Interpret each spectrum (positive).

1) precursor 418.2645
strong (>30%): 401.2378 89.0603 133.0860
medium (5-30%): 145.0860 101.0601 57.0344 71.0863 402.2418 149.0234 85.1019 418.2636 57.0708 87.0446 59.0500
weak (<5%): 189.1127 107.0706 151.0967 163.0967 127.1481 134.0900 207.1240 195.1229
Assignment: C17H40NO10+; most likely C17H36O10 as [M+NH4]+. No structure assigned. Likely class: Glycerolipids. tR 2.4 min.
Structure candidates for C17H36O10 [M+NH4]+, most likely first: OCCOCCOCCOCCOCCOCC(O)COCCOCCO (in silico) (8%) | OCCOCCOCCOCCOCC(O)COCCOCCOCCO (in silico) (7%) | something else (85%)
Fragment ions: 57.0344 C3H5O+ | 57.0708 C4H9+ | 59.0500 C3H7O+ | 71.0863 C5H11+ | 85.1019 C6H13+ | 87.0446 C4H7O2+ | 89.0603 C4H9O2+ | 101.0601 C5H9O2+ | 133.0860 C6H13O3+ | 145.0860 C7H13O3+ | 149.0234 C8H5O3+ | 418.2636 C17H40NO10+ precursor

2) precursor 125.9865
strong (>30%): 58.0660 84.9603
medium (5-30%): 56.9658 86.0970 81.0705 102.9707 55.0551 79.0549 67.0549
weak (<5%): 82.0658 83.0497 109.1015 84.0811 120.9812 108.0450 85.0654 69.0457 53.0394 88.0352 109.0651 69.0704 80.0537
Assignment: Not annotated. tR 2.5 min.

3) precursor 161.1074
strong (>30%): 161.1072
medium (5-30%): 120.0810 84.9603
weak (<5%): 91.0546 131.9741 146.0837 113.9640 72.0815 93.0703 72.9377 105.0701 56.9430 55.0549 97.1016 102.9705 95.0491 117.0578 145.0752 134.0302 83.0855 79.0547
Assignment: By mass alone: 120.0810 C8H10N+, 105.0701 C8H9+, 97.1016 C7H13+, 93.0703 C7H9+, 91.0546 C7H7+. Possible markers: 120.0810 (phenylalanine immonium), 91.0546 (benzyl or tropylium). tR 2.5 min.

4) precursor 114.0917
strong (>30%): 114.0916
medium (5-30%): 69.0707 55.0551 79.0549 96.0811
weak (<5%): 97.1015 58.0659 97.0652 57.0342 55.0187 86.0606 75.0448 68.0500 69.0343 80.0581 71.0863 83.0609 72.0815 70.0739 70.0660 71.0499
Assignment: [M+H]+ of C6H11NO; best candidate, uncertain: Caprolactam, OC1=NCCCCC1. tR 2.6 min.
Structure candidates for C6H11NO [M+H]+, most likely first: Caprolactam, OC1=NCCCCC1 (54%) | Cyclohexanone oxime, ON=C1CCCCC1 (7%) | something else (39%)
Fragment ions: 55.0187 C3H3O+ (C3H9N lost) | 55.0551 C4H7+ (C2H5NO lost) | 57.0342 C3H5O+ (C3H7N lost) | 58.0659 C3H8N+ (C3H4O lost) | 69.0707 C5H9+ (CH3NO lost) | 79.0549 C6H7+ (H2O + NH3 lost) | 86.0606 C4H8NO+ (C2H4 lost) | 96.0811 C6H10N+ (H2O lost) | 97.0652 C6H9O+ (NH3 lost) | 114.0916 C6H12NO+ precursor

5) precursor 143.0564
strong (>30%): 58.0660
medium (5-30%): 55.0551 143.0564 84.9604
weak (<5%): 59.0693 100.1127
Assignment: Ion formula C4H7N4O2+; adduct and structure open. May be an in-source fragment. tR 2.8 min.

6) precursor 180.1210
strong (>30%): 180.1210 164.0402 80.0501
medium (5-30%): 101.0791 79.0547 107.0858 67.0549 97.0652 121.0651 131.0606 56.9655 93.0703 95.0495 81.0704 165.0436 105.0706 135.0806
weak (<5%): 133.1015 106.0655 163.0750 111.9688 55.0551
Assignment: Best ion formula, uncertain: C10H15N2O+. The selected precursor is its M+1 isotope peak. tR 2.9 min.

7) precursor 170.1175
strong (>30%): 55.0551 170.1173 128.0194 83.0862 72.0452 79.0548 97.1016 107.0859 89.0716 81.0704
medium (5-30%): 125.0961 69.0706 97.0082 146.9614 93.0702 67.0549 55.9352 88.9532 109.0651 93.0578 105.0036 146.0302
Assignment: C9H16NO2+; most likely C9H15NO2 as [M+H]+. No structure assigned. tR 2.9 min.
Fragment ions: 55.0551 C4H7+ | 67.0549 C5H7+ | 69.0706 C5H9+ | 72.0452 C3H6NO+ (C6H10O lost) | 79.0548 C6H7+ (C3H9NO2 lost) | 81.0704 C6H9+ (C3H7NO2 lost) | 83.0862 C6H11+ (C3H5NO2 lost) | 93.0578 C6H7N+• | 93.0702 C7H9+ (C2H7NO2 lost) | 97.1016 C7H13+ (C2H3NO2 lost) | 107.0859 C8H11+ (CH5NO2 lost) | 109.0651 C7H9O+ (C2H7NO lost) | 125.0961 C8H13O+ (CH3NO lost) | 170.1173 C9H16NO2+ precursor

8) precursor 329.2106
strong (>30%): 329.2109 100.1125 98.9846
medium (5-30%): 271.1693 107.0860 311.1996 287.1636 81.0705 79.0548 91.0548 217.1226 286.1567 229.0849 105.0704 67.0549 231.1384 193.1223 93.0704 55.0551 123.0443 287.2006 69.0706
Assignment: C21H29O3+; most likely C21H28O3 as [M+H]+. No structure assigned. Likely class: Benzopyrans. tR 2.9 min.
Structure candidates for C21H28O3 [M+H]+, most likely first: CCCCCc1cc(O)c2c(c1)OC(C)(C)C1=C2CC(C)CC1=O (11%) | CCCCCc1cc(O)c2c(c1)OC(C)(C)C1=C2C(=O)C(C)CC1 (5%) | something else (84%)
Fragment ions: 55.0551 C4H7+ | 67.0549 C5H7+ | 69.0706 C5H9+ | 79.0548 C6H7+ | 81.0705 C6H9+ | 91.0548 C7H7+ | 93.0704 C7H9+ | 105.0704 C8H9+ | 107.0860 C8H11+ | 123.0443 C7H7O2+ | 193.1223 C12H17O2+ | 217.1226 C14H17O2+ | 231.1384 C15H19O2+ (C6H10O lost) | 271.1693 C18H23O2+ (C3H6O lost) | 286.1567 C18H22O3+• | 287.2006 C19H27O2+ (C2H2O lost) | 329.2109 C21H29O3+ precursor

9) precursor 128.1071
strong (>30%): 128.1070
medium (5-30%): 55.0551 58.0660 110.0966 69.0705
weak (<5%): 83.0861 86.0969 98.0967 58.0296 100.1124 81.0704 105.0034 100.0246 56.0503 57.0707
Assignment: C7H14NO+; most likely C7H13NO as [M+H]+. No structure assigned. tR 3.0 min.
Structure candidates for C7H13NO [M+H]+, most likely first: azepane-1-carbaldehyde, O=CN1CCCCCC1 (7%) | azocan-2-one, O=C1CCCCCCN1 (3%) | something else (90%)
Fragment ions: 55.0551 C4H7+ (C3H7NO lost) | 56.0503 C3H6N+ (C4H8O lost) | 57.0707 C4H9+ (C3H5NO lost) | 58.0296 C2H4NO+ (C5H10 lost) | 58.0660 C3H8N+ (C4H6O lost) | 69.0705 C5H9+ (C2H5NO lost) | 81.0704 C6H9+ (CH5NO lost) | 83.0861 C6H11+ (CH3NO lost) | 86.0969 C5H12N+ (C2H2O lost) | 98.0967 C6H12N+ (CH2O lost) | 100.1124 C6H14N+ (CO lost) | 110.0966 C7H12N+ (H2O lost) | 128.1070 C7H14NO+ precursor

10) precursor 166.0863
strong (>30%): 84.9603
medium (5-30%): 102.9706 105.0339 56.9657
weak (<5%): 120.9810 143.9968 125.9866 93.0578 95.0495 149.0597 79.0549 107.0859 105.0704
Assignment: Best ion formula, uncertain: C9H12NO2+. Some main peaks are unassigned, so the spectrum may be mixed. tR 3.9 min.

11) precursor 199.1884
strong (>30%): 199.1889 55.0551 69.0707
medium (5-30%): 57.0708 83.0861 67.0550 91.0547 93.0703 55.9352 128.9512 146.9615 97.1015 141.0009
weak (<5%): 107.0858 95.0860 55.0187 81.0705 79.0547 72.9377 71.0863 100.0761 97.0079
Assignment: Ion formula C12H24NO+; adduct and structure open. The selected precursor is its M+1 isotope peak. tR 4.0 min.

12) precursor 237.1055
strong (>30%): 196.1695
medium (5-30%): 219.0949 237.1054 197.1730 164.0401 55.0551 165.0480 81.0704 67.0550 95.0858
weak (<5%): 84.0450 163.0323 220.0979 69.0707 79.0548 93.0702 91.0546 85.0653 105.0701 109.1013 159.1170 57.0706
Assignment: Neutral losses: H2O to 219.0949. By mass alone: 95.0858 C7H11+, 81.0704 C6H9+. tR 4.1 min.

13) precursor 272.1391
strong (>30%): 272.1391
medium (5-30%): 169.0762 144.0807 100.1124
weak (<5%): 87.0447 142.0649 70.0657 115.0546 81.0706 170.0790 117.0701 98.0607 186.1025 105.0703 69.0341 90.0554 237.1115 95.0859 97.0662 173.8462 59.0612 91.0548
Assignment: Best ion formula, uncertain: C15H18N3O2+. tR 4.2 min.
Fragment ions: 59.0612 C2H7N2+ | 69.0341 C4H5O+ | 70.0657 C4H8N+ | 81.0706 C6H9+ | 87.0447 C4H7O2+ | 90.0554 C3H8NO2+ | 91.0548 C7H7+ | 95.0859 C7H11+ | 98.0607 C5H8NO+ | 105.0703 C8H9+ | 115.0546 C9H7+ | 117.0701 C9H9+ | 142.0649 C10H8N+ | 144.0807 C10H10N+ | 169.0762 C11H9N2+ | 186.1025 C11H12N3+ (C4H6O2 lost) | 272.1391 C15H18N3O2+ precursor

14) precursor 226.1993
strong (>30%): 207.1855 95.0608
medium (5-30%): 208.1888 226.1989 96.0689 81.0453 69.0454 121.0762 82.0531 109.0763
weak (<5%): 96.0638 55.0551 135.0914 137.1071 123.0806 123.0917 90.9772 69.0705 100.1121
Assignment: C13H25N2O+; most likely C13H24N2O as [M+H]+. No structure assigned. The selected precursor is its M+1 isotope peak. tR 4.3 min.

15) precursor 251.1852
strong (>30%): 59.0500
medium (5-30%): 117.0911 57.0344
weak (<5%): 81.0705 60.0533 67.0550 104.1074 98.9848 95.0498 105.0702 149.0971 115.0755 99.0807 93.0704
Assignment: [M+H]+ of C12H26O5; best candidate, uncertain: Tetrapropylene glycol, CC(O)COC(C)COC(C)COC(C)CO. Likely class: Organooxygen compounds. tR 4.5 min.
Structure candidates for C12H26O5 [M+H]+, most likely first: Tetrapropylene glycol, CC(O)COC(C)COC(C)COC(C)CO (53%) | CC(O)COCC(C)OC(C)COCC(C)O (7%) | 1-[2-[2-(2-hydroxypropoxy)propoxy]propoxy]propan-2-ol, CC(O)COCC(C)OCC(C)OCC(C)O (6%) | 3-[3-[3-(3-hydroxypropoxy)propoxy]propoxy]propan-1-ol, OCCCOCCCOCCCOCCCO (4%) | something else (30%)
Fragment ions: 57.0344 C3H5O+ | 59.0500 C3H7O+ | 117.0911 C6H13O2+

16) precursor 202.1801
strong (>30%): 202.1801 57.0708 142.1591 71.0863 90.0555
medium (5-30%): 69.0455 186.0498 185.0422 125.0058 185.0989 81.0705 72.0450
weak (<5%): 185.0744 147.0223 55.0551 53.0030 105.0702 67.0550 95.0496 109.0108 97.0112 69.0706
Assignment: Best ion formula, uncertain: C11H24NO2+. The call may need more than this one scan. tR 4.5 min.
Fragment ions: 53.0030 C3HO+ | 55.0551 C4H7+ | 57.0708 C4H9+ | 67.0550 C5H7+ | 69.0706 C5H9+ | 71.0863 C5H11+ | 72.0450 C3H6NO+ | 81.0705 C6H9+ | 90.0555 C3H8NO2+ | 95.0496 C6H7O+ | 105.0702 C8H9+ (C3H15NO2 lost) | 142.1591 C9H20N+ (C2H4O2 lost) | 202.1801 C11H24NO2+ precursor

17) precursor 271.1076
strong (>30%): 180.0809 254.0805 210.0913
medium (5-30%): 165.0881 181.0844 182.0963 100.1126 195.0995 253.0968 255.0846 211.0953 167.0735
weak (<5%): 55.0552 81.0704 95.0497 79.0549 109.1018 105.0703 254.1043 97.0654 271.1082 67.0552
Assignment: [M+H]+ of C15H14N2O3, probably 10,11-Dihydro-10,11-dihydroxycarbamazepine, NC(=O)N1c2ccccc2C(O)C(O)c2ccccc21. Likely class: Benzazepines. tR 4.5 min.
Structure candidates for C15H14N2O3 [M+H]+, most likely first: 10,11-Dihydro-10,11-dihydroxycarbamazepine, NC(=O)N1c2ccccc2C(O)C(O)c2ccccc21 (76%) | NC(=O)N1C2=CC(O)C(O)C=C2C=Cc2ccccc21 (6%) | something else (18%)
Fragment ions: 55.0552 C4H7+ | 180.0809 C13H10N+ (C2H5NO3 lost) | 182.0963 C13H12N+ (C2H3NO3 lost) | 210.0913 C14H12NO+ (CH3NO2 lost) | 253.0968 C15H13N2O2+ (H2O lost) | 271.1082 C15H15N2O3+ precursor

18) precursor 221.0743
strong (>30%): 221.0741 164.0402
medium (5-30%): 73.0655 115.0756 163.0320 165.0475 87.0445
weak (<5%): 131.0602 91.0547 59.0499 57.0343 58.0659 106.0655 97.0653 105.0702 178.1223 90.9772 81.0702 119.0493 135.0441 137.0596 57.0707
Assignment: C11H13N2OS+; most likely C11H12N2OS as [M+H]+. No structure assigned. tR 4.6 min.
Structure candidates for C11H12N2OS [M+H]+, most likely first: 1-(1-methylbenzimidazol-2-yl)sulfanylpropan-2-one, CC(=O)CSc1nc2ccccc2n1C (5%) | 1-[(6-methyl-1H-benzimidazol-2-yl)sulfanyl]propan-2-one, CC(=O)CSc1nc2ccc(C)cc2[nH]1 (5%) | something else (90%)
Fragment ions: 57.0343 C3H5O+ | 58.0659 C3H8N+ | 59.0499 C3H7O+ | 73.0655 C4H9O+ | 91.0547 C7H7+ | 97.0653 C6H9O+ | 106.0655 C7H8N+ | 131.0602 C8H7N2+ (C3H6OS lost) | 163.0320 C8H7N2S+ (C3H6O lost) | 164.0402 C8H8N2S+• | 165.0475 C8H9N2S+ (C3H4O lost) | 221.0741 C11H13N2OS+ precursor

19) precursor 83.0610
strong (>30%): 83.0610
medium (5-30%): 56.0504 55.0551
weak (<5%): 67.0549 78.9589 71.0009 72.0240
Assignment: Best ion formula, uncertain: C4H7N2+. tR 4.6 min.

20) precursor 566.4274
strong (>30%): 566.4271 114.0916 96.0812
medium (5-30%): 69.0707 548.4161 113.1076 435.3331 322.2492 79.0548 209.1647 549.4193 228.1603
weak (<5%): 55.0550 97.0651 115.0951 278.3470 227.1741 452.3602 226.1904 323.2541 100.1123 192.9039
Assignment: Best ion formula, uncertain: C30H56N5O5+. Likely class: Lactams. tR 4.8 min.
Structure candidates for C30H55N5O5 [M+H]+, most likely first: O=C1CCCCCNC(=O)CCCCCNC(=O)CCCCCNC(=O)CCCCCNC(=O)CCCCCN1 (48%) | something else (52%)
Fragment ions: 69.0707 C5H9+ | 79.0548 C6H7+ | 96.0812 C6H10N+ | 113.1076 C6H13N2+ | 114.0916 C6H12NO+ | 209.1647 C12H21N2O+ | 228.1603 C12H22NO3+ | 322.2492 C18H32N3O2+ | 435.3331 C24H43N4O3+ | 566.4271 C30H56N5O5+ precursor

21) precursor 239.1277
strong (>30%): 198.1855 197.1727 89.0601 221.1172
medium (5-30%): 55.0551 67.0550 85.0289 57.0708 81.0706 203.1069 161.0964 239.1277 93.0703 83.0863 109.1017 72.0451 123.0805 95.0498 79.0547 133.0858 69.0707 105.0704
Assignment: C13H19O4+; most likely C13H18O4 as [M+H]+. No structure assigned. tR 5.2 min.
Fragment ions: 55.0551 C4H7+ | 57.0708 C4H9+ | 67.0550 C5H7+ | 69.0707 C5H9+ | 79.0547 C6H7+ | 81.0706 C6H9+ | 83.0863 C6H11+ | 85.0289 C4H5O2+ | 89.0601 C4H9O2+ | 93.0703 C7H9+ | 95.0498 C6H7O+ | 105.0704 C8H9+ | 109.1017 C8H13+ | 123.0805 C8H11O+ | 133.0858 C6H13O3+ | 161.0964 C11H13O+ (C2H6O3 lost) | 203.1069 C13H15O2+ (2 H2O lost) | 221.1172 C13H17O3+ (H2O lost) | 239.1277 C13H19O4+ precursor

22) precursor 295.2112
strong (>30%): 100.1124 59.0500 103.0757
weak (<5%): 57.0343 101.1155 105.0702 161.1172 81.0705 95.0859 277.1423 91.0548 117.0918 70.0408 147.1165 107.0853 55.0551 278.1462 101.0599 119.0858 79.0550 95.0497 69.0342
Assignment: C14H31O6+; most likely C14H30O6 as [M+H]+. No structure assigned. Likely class: Organooxygen compounds. tR 5.2 min.
Fragment ions: 59.0500 C3H7O+ | 103.0757 C5H11O2+

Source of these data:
Organism listed for the study: Water
This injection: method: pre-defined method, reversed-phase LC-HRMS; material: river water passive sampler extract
